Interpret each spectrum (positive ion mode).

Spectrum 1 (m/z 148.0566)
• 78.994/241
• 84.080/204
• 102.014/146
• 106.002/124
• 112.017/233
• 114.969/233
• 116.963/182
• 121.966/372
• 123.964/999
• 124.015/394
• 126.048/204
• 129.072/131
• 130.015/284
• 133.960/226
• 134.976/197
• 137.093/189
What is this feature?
Losses from the precursor: C2H6O to 102.014. No formula scored well. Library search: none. It comes off at 1.8 min.

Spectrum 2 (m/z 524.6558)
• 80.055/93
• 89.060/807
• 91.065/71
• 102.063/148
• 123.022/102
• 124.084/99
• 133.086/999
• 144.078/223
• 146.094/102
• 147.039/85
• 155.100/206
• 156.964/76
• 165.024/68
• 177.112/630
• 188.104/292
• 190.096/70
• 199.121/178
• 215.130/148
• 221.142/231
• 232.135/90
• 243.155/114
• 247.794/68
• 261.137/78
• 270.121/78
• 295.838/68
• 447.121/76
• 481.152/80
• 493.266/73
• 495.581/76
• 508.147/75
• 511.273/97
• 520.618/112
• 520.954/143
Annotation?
By mass alone: 133.086 C6H13O3+, 89.060 C4H9O2+. Possible markers: 133.086 (polyethylene glycol unit), 89.060 (polyethylene glycol unit). No formula scored well. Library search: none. It comes off at 3.8 min.

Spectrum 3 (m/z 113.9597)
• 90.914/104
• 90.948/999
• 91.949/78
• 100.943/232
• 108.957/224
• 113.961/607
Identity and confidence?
Likely inorganic or metal-containing ion. It comes off at 1.9 min.

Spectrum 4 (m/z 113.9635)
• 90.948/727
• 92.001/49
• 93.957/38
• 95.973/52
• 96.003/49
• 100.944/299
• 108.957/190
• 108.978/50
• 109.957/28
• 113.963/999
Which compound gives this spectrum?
Likely inorganic or metal-containing ion. It comes off at 3.1 min.

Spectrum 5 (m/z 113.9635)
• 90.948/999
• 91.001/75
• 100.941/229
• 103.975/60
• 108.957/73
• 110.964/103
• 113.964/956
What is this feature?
Likely inorganic or metal-containing ion. It comes off at 2.6 min.

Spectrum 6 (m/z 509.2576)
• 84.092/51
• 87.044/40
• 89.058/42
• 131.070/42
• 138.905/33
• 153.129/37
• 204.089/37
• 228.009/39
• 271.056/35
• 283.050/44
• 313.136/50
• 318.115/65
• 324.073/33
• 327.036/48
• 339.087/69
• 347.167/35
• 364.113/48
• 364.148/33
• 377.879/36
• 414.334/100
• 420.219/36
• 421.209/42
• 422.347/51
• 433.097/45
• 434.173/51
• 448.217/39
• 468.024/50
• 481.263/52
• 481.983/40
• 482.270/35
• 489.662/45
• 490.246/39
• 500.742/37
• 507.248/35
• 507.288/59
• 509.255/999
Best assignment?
Composition C21H42NaO12+; not identified further. Another ion of the same compound would help confirm this. It comes off at 3.0 min.

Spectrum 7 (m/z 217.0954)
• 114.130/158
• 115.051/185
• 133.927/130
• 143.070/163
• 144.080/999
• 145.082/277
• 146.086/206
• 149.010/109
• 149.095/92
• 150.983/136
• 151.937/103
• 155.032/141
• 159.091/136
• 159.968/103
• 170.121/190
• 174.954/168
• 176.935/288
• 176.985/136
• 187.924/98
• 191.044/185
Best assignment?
By mass alone: 159.091 C10H11N2+, 144.080 C10H10N+. No formula scored well. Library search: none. It comes off at 2.1 min.

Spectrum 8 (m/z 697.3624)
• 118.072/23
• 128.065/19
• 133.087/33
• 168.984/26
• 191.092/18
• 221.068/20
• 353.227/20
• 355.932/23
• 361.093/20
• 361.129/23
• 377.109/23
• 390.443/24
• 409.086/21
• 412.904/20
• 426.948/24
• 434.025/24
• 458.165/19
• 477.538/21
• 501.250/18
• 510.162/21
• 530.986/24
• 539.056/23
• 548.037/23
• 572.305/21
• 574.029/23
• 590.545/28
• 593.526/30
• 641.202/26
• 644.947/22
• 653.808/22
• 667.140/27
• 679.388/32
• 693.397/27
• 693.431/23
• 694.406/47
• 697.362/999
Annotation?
Composition C30H58NaO16+; not identified further. Another ion of the same compound would help confirm this. It comes off at 3.0 min.

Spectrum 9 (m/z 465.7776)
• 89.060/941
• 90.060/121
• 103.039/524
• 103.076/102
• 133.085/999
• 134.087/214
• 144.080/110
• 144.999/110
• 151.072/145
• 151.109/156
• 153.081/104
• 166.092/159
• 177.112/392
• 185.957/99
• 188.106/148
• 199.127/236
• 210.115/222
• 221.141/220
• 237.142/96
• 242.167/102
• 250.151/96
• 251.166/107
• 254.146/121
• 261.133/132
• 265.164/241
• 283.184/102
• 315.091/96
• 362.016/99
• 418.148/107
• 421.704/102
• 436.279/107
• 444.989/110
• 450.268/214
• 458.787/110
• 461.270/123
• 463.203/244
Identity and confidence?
By mass alone: 144.080 C10H10N+, 103.039 C4H7O3+, 89.060 C4H9O2+. Possible markers: 89.060 (polyethylene glycol unit). No formula scored well. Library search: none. It comes off at 3.4 min.

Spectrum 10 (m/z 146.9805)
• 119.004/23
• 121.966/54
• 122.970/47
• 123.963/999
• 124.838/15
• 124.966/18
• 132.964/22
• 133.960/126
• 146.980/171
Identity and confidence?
Likely inorganic or metal-containing ion. It comes off at 4.7 min.

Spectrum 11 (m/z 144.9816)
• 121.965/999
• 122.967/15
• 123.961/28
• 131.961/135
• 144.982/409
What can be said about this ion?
Likely inorganic or metal-containing ion. It comes off at 4.7 min.

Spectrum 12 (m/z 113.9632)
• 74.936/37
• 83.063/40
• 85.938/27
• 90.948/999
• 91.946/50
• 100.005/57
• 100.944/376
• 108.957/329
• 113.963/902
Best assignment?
Likely inorganic or metal-containing ion. It comes off at 4.7 min.

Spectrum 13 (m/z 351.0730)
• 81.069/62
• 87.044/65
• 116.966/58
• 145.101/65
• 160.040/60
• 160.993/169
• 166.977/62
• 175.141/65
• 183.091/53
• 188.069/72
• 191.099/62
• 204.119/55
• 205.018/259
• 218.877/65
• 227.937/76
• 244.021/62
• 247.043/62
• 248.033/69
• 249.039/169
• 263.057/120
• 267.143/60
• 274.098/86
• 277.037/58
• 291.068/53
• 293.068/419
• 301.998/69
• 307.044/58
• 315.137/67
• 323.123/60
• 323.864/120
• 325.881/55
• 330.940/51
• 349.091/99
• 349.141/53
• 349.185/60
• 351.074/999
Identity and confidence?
By mass alone: 145.101 C11H13+, 87.044 C4H7O2+. No formula scored well. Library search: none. It comes off at 2.2 min.

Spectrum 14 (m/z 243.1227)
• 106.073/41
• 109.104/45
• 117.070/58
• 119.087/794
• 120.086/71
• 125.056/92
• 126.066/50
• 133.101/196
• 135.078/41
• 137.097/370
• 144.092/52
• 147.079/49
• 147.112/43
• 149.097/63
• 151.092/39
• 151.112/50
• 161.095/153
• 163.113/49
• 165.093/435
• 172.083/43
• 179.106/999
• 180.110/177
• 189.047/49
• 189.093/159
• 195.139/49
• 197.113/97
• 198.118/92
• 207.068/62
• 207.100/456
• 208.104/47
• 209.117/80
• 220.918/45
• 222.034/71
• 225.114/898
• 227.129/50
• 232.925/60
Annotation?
Composition C12H19O5+; not identified further. This scan alone may not settle the call. It comes off at 2.7 min.

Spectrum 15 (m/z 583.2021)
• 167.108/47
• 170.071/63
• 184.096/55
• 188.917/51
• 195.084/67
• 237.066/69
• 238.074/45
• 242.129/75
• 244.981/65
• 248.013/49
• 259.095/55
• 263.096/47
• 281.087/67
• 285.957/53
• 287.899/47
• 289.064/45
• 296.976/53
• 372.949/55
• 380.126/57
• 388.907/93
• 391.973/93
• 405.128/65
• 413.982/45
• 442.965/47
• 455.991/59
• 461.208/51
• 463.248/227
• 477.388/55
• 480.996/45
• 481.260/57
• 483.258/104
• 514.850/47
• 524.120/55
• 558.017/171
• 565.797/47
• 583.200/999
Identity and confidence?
Losses from the precursor: C12H20O10 to 259.095. By mass alone: 170.071 C10H8N3+. No formula scored well. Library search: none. It comes off at 2.5 min.

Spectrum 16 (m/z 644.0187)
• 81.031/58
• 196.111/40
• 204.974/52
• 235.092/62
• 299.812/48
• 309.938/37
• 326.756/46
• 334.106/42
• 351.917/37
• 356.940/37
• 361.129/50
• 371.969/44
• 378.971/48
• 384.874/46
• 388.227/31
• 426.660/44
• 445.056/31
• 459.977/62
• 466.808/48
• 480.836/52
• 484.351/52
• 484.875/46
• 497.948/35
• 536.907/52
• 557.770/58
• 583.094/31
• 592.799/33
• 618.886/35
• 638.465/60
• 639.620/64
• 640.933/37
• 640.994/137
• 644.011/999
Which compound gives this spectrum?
Likely inorganic or metal-containing ion. It comes off at 1.9 min.

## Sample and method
Sample origin: Homo sapiens
Acquired on: maXis impact HD
Study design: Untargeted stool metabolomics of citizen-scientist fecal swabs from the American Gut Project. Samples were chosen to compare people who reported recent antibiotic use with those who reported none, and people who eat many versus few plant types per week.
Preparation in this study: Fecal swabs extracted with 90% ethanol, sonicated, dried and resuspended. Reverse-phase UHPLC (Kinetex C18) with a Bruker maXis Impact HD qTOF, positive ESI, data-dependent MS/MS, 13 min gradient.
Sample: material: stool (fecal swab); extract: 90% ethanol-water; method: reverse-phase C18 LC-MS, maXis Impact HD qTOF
Data set: American Gut Phase 1 - Metabolomics
